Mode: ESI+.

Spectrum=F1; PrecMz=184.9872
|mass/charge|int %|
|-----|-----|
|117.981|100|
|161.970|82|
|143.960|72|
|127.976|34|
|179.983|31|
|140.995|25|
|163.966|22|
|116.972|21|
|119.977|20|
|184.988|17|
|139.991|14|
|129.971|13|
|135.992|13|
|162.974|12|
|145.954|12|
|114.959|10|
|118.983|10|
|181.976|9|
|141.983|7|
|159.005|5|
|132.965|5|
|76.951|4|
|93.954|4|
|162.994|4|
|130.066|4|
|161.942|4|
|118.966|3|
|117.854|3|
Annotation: Reads as inorganic or metal-containing ion. tR 14.7 min.

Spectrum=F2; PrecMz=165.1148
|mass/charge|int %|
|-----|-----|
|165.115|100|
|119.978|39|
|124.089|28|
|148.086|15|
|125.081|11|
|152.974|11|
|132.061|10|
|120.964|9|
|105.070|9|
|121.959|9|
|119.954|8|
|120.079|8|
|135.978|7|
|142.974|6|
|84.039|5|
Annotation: Tentative composition C8H13N4+. A better scan would help confirm this. tR 14.7 min.

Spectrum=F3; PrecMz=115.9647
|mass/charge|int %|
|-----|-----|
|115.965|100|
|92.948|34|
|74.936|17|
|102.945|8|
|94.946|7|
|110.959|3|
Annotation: Reads as inorganic or metal-containing ion. tR 14.7 min.

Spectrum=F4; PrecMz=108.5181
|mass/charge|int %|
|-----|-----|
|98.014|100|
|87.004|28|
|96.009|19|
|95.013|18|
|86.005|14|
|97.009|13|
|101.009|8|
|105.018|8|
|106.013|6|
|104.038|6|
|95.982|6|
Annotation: No annotation. tR 14.7 min.

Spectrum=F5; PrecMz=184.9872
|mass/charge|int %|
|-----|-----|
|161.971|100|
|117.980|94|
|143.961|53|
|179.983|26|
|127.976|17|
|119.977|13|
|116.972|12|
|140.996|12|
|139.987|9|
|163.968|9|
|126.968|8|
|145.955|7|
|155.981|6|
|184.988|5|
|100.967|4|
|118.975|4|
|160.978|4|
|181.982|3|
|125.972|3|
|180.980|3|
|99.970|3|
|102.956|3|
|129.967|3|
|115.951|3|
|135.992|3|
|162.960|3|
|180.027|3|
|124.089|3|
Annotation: Reads as inorganic or metal-containing ion. tR 14.7 min.

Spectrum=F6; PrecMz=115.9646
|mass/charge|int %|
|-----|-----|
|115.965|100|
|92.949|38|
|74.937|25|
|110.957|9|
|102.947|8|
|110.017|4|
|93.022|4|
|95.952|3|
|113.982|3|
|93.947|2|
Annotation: Reads as inorganic or metal-containing ion. tR 14.7 min.

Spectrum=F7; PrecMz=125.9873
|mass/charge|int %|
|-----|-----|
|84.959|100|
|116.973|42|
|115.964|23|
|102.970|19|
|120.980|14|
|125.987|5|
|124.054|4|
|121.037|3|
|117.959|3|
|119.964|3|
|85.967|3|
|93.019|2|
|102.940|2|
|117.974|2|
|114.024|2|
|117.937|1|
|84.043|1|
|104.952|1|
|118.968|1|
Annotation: Reads as inorganic or metal-containing ion. tR 14.7 min.

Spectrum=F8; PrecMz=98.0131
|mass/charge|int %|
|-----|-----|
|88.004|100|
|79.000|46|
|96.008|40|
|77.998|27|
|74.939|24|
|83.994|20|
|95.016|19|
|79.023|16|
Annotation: Tentative composition C2H3F2O2+. The selected precursor is its M+1 isotope peak. tR 14.7 min.

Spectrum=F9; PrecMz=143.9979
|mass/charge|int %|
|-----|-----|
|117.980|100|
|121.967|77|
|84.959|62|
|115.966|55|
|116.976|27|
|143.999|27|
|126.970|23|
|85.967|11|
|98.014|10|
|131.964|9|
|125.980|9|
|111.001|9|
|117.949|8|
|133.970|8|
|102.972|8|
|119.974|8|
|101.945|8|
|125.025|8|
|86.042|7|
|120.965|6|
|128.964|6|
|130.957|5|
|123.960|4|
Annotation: Reads as inorganic or metal-containing ion. tR 14.7 min.

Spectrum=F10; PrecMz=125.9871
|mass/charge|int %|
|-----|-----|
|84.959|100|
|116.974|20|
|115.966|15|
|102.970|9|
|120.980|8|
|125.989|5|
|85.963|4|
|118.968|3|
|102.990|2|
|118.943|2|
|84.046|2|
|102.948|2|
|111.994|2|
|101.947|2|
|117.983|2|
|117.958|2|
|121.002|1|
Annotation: Reads as inorganic or metal-containing ion. tR 14.7 min.

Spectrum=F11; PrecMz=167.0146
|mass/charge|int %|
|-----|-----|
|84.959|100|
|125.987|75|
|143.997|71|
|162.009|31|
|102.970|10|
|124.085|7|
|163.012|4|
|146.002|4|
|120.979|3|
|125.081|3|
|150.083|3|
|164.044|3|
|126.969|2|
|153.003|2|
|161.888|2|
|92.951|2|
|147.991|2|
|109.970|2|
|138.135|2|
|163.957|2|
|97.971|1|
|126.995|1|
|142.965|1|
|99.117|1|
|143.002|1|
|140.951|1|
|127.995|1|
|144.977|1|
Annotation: Reads as inorganic or metal-containing ion. tR 14.7 min.

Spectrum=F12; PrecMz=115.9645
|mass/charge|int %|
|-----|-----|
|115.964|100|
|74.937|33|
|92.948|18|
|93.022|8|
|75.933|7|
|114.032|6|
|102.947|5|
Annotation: Reads as inorganic or metal-containing ion. A better scan would help confirm this. tR 14.8 min.

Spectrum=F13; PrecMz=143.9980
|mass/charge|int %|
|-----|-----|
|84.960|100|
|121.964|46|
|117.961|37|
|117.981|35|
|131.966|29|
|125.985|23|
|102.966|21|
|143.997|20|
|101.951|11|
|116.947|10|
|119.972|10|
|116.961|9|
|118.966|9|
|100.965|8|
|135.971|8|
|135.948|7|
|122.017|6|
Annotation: Reads as inorganic or metal-containing ion. tR 14.8 min.

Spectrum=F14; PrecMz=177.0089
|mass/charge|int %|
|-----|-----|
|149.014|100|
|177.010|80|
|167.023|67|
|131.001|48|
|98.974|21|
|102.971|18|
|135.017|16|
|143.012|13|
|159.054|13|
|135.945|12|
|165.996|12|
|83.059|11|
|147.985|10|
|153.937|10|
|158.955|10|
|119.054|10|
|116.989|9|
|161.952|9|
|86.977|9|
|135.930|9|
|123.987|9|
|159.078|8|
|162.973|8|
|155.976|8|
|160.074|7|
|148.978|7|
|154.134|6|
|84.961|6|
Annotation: Reads as metal adduct ion. A better scan would help confirm this. tR 14.8 min.

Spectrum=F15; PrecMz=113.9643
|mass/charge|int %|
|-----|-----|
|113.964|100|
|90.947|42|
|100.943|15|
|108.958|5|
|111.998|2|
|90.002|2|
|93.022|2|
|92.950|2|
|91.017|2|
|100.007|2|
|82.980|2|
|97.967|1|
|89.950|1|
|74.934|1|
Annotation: Reads as iron adduct ion (FeC2H4NO+). tR 14.8 min.

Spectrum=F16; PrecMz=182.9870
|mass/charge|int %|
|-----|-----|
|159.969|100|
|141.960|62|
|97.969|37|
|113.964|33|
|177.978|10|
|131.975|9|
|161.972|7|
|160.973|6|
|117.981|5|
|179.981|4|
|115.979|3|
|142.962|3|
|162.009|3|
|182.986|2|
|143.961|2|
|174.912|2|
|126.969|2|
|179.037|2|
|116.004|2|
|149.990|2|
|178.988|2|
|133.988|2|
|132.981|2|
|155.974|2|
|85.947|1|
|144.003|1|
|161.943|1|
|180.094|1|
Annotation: Reads as inorganic or metal-containing ion. tR 14.8 min.

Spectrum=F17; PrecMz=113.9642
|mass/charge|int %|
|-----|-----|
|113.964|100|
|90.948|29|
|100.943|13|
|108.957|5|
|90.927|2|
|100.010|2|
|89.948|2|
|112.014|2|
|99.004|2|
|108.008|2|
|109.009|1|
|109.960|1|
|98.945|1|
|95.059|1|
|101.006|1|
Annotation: Reads as iron adduct ion (FeC2H4NO+). tR 14.8 min.

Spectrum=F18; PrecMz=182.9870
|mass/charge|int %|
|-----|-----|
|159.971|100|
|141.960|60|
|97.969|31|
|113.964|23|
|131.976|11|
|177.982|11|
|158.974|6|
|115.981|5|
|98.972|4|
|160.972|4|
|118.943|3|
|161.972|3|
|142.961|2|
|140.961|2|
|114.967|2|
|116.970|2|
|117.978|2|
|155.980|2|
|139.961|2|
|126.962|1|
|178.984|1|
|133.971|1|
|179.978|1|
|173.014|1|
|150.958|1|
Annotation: Reads as inorganic or metal-containing ion. tR 14.8 min.

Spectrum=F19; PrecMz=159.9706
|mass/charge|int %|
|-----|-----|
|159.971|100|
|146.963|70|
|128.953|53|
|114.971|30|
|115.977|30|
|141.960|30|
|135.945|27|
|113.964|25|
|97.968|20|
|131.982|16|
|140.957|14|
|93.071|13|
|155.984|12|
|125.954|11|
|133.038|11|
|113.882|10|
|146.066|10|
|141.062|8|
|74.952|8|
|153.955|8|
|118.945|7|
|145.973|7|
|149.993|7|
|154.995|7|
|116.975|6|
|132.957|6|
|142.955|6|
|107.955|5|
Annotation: Reads as inorganic or metal-containing ion. tR 14.8 min.

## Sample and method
Species: Mus musculus
Acquired on: maXis
Preparation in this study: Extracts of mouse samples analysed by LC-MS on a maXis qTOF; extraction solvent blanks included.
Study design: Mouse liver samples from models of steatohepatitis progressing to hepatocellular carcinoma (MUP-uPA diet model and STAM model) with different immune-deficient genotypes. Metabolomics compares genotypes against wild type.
This injection: genotype: Cd8a knockout; model: MUP-uPA
Data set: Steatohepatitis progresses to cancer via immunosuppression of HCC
Tags: HCC, NAFLD, NASH
